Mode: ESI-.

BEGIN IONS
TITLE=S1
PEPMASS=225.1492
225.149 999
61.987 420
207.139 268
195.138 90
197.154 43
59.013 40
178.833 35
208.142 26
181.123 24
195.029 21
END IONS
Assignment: Composition C13H21O3-; not identified further. Energy setting: 27.5.

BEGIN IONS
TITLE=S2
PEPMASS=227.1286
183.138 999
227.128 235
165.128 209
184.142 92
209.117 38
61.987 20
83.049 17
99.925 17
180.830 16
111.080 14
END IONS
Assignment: Ion formula probably C12H19O4-. This spectrum alone may not be enough to confirm it. Energy setting: 27.5.

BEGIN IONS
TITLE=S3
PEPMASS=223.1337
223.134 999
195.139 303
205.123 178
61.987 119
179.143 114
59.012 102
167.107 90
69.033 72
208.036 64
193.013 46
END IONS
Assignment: Ion formula probably C13H19O3-. This spectrum alone may not be enough to confirm it. Energy setting: 27.5.

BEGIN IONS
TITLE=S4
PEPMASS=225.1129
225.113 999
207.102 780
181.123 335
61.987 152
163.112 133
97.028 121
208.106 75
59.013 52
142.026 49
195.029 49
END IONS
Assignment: Ion formula probably C12H17O4-. This spectrum alone may not be enough to confirm it. Estimated probability 0.75. Energy setting: 27.5.
Annotated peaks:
181.123 = C11H17O2- loss of CO2
207.102 = C12H15O3- loss of H2O
225.113 = C12H17O4- precursor

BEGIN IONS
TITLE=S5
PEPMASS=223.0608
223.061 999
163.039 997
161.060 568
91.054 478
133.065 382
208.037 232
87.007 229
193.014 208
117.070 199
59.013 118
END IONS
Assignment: Ion formula probably C11H11O5-. This spectrum alone may not be enough to confirm it. Energy setting: 27.5.

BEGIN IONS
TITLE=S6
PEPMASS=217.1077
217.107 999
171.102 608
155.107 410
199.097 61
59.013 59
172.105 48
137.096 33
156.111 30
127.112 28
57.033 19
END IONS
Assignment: Mass differences fit H2O to 199.097, CH2O2 to 171.102. Formula: undetermined. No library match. Energy setting: 27.5.

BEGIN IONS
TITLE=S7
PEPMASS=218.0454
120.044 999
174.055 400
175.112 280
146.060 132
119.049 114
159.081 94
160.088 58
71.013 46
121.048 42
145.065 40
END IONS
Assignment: Mass differences fit CO2 to 174.055. Formula: undetermined. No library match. Energy setting: 27.5.

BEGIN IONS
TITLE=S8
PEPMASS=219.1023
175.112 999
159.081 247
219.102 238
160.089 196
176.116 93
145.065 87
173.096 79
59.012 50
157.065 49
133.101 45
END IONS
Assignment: Mass differences fit CO2 to 175.112, C2H4O2 to 159.081. Fragments with one fitting formula: 160.089 C9H10N3-. Formula: undetermined. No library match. Energy setting: 27.5.

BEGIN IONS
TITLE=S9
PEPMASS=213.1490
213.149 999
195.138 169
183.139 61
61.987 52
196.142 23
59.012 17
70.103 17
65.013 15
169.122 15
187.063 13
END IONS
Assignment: Ion formula probably C12H21O3-. Estimated probability 0.69. Energy setting: 27.5.
Annotated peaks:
183.139 = C11H19O2- loss of CH2O
195.138 = C12H19O2- loss of H2O
213.149 = C12H21O3- precursor

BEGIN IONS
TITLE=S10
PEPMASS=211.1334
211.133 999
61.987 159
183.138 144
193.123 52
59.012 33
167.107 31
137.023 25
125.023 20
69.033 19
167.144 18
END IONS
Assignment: Ion formula probably C12H19O3-. Energy setting: 27.5.

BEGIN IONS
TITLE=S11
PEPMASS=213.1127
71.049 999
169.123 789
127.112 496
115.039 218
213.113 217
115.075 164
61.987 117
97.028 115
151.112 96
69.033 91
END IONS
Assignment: Mass differences fit CO2 to 169.123, C3H2O3 to 127.112. Formula: undetermined. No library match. Energy setting: 27.5.

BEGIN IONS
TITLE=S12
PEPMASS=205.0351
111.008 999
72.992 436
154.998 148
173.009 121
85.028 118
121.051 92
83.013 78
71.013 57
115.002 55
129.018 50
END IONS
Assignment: Ion formula probably C7H9O7-. This spectrum alone may not be enough to confirm it. Energy setting: 27.5.

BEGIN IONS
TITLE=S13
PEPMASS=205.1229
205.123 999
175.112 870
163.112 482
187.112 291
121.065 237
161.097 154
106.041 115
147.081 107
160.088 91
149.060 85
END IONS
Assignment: Mass differences fit H2O to 187.112, CH2O to 175.112, C2H2O to 163.112. Fragments with one fitting formula: 160.088 C9H10N3-, 106.041 C5H4N3-. Formula: undetermined. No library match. Energy setting: 27.5.

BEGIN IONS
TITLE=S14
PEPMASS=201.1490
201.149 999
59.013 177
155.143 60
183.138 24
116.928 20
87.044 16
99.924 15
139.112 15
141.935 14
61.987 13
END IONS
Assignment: Mass differences fit H2O to 183.138, CH2O2 to 155.143. Formula: undetermined. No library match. Energy setting: 27.5.

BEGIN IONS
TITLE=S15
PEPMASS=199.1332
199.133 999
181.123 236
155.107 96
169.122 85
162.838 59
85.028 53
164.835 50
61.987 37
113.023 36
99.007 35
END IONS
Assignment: Mass differences fit H2O to 181.123, CH2O to 169.122. Formula: undetermined. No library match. Energy setting: 27.5.

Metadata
Species named by the depositors: Opuntia dillenii
Acquired on: Q Exactive
Title: Reference metabolome of Opuntia dillenii, several tissues, redundant spectra removed
